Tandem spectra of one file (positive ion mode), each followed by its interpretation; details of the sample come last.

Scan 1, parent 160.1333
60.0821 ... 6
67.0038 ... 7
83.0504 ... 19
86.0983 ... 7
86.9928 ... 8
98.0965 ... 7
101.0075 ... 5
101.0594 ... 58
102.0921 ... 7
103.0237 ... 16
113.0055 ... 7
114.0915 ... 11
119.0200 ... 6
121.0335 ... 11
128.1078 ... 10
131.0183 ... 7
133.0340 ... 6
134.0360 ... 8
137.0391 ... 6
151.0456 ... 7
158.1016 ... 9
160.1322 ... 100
Ion formula C8H18NO2+; adduct and structure open. RT = 0.3 min

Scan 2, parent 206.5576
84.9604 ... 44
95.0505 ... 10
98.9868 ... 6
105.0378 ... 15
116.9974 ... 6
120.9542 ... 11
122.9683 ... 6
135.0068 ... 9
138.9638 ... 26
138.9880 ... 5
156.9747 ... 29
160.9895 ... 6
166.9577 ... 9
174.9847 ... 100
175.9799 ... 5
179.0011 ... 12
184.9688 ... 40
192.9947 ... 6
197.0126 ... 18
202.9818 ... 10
Likely inorganic or metal-containing ion. Confidence 0.80. RT = 0.1 min

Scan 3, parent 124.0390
78.0342 ... 46 C5H4N+
79.0412 ... 9 C5H5N+•
80.0502 ... 71 C5H6N+
81.0544 ... 6
94.0647 ... 3
96.0444 ... 37 C5H6NO+
97.0468 ... 5
106.0293 ... 4 C6H4NO+
124.0392 ... 100 C6H6NO2+ (precursor)
Likely nicotinic acid, O=C(O)c1cccnc1 (C6H5NO2, [M+H]+). Confidence 0.89. RT = 0.3 min.
Possible structures for C6H5NO2 [M+H]+ (probability): nicotinic acid, O=C(O)c1cccnc1: 0.89; something else: 0.11

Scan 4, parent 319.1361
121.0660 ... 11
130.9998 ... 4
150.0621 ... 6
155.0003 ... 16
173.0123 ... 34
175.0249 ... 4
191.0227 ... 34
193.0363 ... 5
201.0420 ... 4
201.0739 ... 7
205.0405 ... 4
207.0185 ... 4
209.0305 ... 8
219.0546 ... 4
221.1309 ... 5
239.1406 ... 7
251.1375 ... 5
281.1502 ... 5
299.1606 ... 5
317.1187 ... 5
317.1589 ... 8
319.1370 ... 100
Ion formula probably C12H24NaO8+. This ion alone may not settle the call. RT = 0.5 min

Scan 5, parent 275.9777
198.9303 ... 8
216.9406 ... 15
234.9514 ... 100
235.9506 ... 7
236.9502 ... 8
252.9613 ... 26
Likely inorganic or metal-containing ion. Confidence 0.80. RT = 0.2 min

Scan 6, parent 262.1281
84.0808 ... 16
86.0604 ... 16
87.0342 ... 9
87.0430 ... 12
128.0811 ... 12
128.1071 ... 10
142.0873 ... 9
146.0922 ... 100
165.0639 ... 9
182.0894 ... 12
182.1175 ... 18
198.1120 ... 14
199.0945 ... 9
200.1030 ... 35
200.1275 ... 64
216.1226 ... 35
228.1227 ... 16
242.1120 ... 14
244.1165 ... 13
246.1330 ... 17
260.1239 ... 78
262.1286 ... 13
Ion formula C11H20NO6+; adduct and structure open. A better scan would help confirm this. RT = 0.4 min

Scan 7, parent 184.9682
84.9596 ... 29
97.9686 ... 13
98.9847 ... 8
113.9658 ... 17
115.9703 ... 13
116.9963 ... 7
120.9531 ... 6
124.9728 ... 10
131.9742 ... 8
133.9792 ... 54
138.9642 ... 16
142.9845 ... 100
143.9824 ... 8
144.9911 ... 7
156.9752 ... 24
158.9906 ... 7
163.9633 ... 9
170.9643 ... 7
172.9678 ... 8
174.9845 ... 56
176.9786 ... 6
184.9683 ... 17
Likely inorganic or metal-containing ion. Confidence 0.80. RT = 0.1 min

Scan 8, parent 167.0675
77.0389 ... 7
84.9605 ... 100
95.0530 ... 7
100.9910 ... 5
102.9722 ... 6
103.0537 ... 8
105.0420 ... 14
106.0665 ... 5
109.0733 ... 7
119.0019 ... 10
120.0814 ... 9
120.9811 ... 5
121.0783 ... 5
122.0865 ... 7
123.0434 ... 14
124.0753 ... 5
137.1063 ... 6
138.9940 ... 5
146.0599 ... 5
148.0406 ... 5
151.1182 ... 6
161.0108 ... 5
Likely inorganic or metal-containing ion. A better scan would help confirm this. Confidence 0.71. RT = 0.6 min

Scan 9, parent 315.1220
105.0334 ... 37 C7H5O+ benzoyl
106.0361 ... 4
114.0663 ... 5
149.0593 ... 100 C9H9O2+
150.0628 ... 7
180.1122 ... 12
198.1231 ... 6
243.1446 ... 7
313.1775 ... 5
Likely Diethylene glycol dibenzoate, O=C(OCCOCCOC(=O)c1ccccc1)c1ccccc1 (C18H18O5, [M+H]+). A better scan would help confirm this. Confidence 0.87. RT = 0.6 min.
Possible structures for C18H18O5 [M+H]+ (probability): Diethylene glycol dibenzoate, O=C(OCCOCCOC(=O)c1ccccc1)c1ccccc1: 0.87; something else: 0.13

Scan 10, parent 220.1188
119.0352 ... 7 C5H3N4+
121.0497 ... 4 C5H5N4+
136.0622 ... 12 C5H6N5+
148.0616 ... 100 C6H6N5+
149.0635 ... 5
162.0772 ... 4 C7H8N5+
220.1195 ... 29 C10H14N5O+ (precursor)
[M+H]+ of C10H13N5O; best candidate, uncertain: Zeatin, CC(=CCNc1nc[nH]c2ncnc1-2)CO. Class: Imidazopyrimidines. Confidence 0.58. RT = 0.4 min.
Possible structures for C10H13N5O [M+H]+ (probability): Zeatin, CC(=CCNc1nc[nH]c2ncnc1-2)CO: 0.58; 3-ethyl-1-(7H-purin-6-yl)azetidin-3-ol, CCC1(O)CN(c2ncnc3nc[nH]c23)C1: 0.09; something else: 0.33

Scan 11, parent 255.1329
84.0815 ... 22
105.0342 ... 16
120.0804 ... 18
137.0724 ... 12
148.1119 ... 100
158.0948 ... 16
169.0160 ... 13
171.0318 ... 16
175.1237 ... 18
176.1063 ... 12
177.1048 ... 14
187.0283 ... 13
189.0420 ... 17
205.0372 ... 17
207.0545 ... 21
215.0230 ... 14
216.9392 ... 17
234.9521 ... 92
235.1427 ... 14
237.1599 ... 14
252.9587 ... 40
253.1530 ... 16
Ion formula probably C12H19N2O4+. A better scan would help confirm this. Some main peaks are unassigned, so the spectrum may be mixed. RT = 0.8 min

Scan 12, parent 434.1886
127.0865 ... 14 C6H11N2O+
155.0015 ... 8 C4H3N4OS+
159.0589 ... 8 C6H11N2OS+
169.0962 ... 41 C8H13N2O2+
170.9968 ... 10 C4H3N4O2S+
173.0119 ... 15 C4H5N4O2S+
183.1115 ... 8 C9H15N2O2+
189.0052 ... 14
191.0224 ... 20
201.0693 ... 30
207.0179 ... 11
218.0935 ... 8
235.0549 ... 13
257.1997 ... 8
259.0848 ... 7 C9H15N4O3S+
261.1110 ... 11
272.1436 ... 8
323.1576 ... 14 C12H27N4O2S2+
374.1710 ... 11
392.1788 ... 19 C15H30N5O3S2+
416.1749 ... 12 C17H30N5O3S2+
434.1890 ... 100 C17H32N5O4S2+ (precursor)
Likely formula C17H31N5O4S2 ([M+H]+, ion C17H32N5O4S2+). A better scan would help confirm this. Confidence 0.76. RT = 0.5 min

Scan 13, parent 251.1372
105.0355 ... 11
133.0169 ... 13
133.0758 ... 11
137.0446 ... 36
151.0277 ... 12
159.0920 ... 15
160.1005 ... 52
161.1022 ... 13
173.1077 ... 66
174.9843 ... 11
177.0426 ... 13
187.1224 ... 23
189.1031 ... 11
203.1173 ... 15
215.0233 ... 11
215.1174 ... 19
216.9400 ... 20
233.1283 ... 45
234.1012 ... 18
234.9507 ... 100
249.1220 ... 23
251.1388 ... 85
Fragments with one fitting formula: 133.0758 C8H9N2+. Formula: undetermined. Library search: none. RT = 0.8 min

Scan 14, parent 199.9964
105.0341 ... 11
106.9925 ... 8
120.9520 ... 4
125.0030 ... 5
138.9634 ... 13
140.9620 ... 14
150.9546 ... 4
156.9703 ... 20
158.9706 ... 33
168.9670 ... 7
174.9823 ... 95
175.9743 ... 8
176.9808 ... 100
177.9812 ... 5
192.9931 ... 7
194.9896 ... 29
Likely inorganic or metal-containing ion. Confidence 0.80. RT = 0.2 min

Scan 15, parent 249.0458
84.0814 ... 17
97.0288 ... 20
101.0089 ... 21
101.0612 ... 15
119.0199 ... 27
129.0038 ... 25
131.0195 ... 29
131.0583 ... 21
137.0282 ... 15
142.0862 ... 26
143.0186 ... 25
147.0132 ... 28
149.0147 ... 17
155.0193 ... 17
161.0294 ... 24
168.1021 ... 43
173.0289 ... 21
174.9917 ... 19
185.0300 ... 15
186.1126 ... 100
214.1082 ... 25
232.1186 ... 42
Mass differences fit CH2O2 + H2O to 185.0300. Formula: undetermined. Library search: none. RT = 0.3 min

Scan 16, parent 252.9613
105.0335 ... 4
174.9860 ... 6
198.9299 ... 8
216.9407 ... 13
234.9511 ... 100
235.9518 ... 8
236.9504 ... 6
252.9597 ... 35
Likely inorganic or metal-containing ion. Confidence 0.80. RT = 0.1 min

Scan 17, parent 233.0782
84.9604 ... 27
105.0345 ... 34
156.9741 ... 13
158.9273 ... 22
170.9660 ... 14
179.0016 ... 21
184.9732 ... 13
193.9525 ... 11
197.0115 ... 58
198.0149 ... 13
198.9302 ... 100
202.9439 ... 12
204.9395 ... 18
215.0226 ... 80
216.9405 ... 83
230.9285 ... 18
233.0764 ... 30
Likely inorganic or metal-containing ion. A better scan would help confirm this. Confidence 0.76. RT = 0.0 min

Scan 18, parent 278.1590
86.0970 ... 16 C5H12N+
87.0317 ... 11
88.0390 ... 10 C3H6NO2+
105.0335 ... 11 C7H5O+
128.1062 ... 27 C7H14NO+
134.0612 ... 11
136.0755 ... 11 C8H10NO+
140.1065 ... 15 C8H14NO+
145.0167 ... 13
145.0730 ... 60
152.0715 ... 15 C8H10NO2+
156.1017 ... 22 C8H14NO2+
163.0268 ... 14
196.1334 ... 26 C11H18NO2+
207.0545 ... 12
214.1434 ... 100 C11H20NO3+
215.1488 ... 13
216.9391 ... 12
234.9518 ... 80
242.1386 ... 50 C12H20NO4+
252.9628 ... 25
260.1501 ... 32 C12H22NO5+
Ion formula probably C12H24NO6+. Confidence 0.70. RT = 0.5 min

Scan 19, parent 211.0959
84.9601 ... 21
95.0487 ... 9 C6H7O+
102.9702 ... 4
105.0338 ... 100 C7H5O+ benzoyl
106.0373 ... 4
133.9799 ... 24
142.9843 ... 26
143.9833 ... 5
149.0592 ... 50 C9H9O2+
150.0626 ... 5
194.9113 ... 5
197.0108 ... 5
Likely 2-(2-Hydroxyethoxy)ethyl benzoate, O=C(OCCOCCO)c1ccccc1 (C11H14O4, [M+H]+). Confidence 0.72. RT = 0.1 min.
Possible structures for C11H14O4 [M+H]+ (probability): 2-(2-Hydroxyethoxy)ethyl benzoate, O=C(OCCOCCO)c1ccccc1: 0.72; something else: 0.28

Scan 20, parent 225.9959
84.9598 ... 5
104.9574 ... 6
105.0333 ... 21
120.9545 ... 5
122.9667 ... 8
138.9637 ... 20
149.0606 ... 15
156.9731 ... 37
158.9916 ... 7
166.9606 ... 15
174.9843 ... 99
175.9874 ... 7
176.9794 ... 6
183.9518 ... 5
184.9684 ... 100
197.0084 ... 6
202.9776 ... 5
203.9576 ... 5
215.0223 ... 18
Likely inorganic or metal-containing ion. Confidence 0.80. RT = 0.2 min

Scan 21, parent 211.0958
84.9599 ... 12
95.0496 ... 13 C6H7O+
105.0333 ... 100 C7H5O+
106.0381 ... 8
110.0598 ... 11
121.0770 ... 6
126.0914 ... 6
133.0759 ... 7
134.0949 ... 6
135.0914 ... 6
144.0444 ... 9
145.0469 ... 10
146.0572 ... 7
147.0907 ... 7
149.0602 ... 41 C9H9O2+
149.1065 ... 8
162.0568 ... 11
163.0569 ... 21
163.0869 ... 6
164.1072 ... 7
191.1177 ... 10
209.1270 ... 10
Likely formula C11H14O4 ([M+H]+, ion C11H15O4+). Confidence 0.71. RT = 0.6 min.
Possible structures for C11H14O4 [M+H]+ (probability): 2-(2-Hydroxyethoxy)ethyl benzoate, O=C(OCCOCCO)c1ccccc1: 0.14; 2,3-dihydroxybutyl benzoate, CC(O)C(O)COC(=O)c1ccccc1: 0.12; 2,4-dihydroxybutyl benzoate, O=C(OCC(O)CCO)c1ccccc1: 0.05; (2-hydroxy-3-methoxypropyl) benzoate, COCC(O)COC(=O)c1ccccc1: 0.03; something else: 0.66

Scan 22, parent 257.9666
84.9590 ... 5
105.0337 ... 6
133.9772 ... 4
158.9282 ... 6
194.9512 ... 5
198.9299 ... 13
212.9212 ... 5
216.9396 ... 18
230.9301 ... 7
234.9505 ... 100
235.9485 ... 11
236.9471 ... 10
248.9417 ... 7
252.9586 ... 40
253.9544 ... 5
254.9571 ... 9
Likely inorganic or metal-containing ion. Confidence 0.80. RT = 0.1 min

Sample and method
Source: Homo sapiens
MS platform: impact
Sample: material: Urine; method: C18 RP-UHPLC, positive mode, Bruker Maxis Impact
Study: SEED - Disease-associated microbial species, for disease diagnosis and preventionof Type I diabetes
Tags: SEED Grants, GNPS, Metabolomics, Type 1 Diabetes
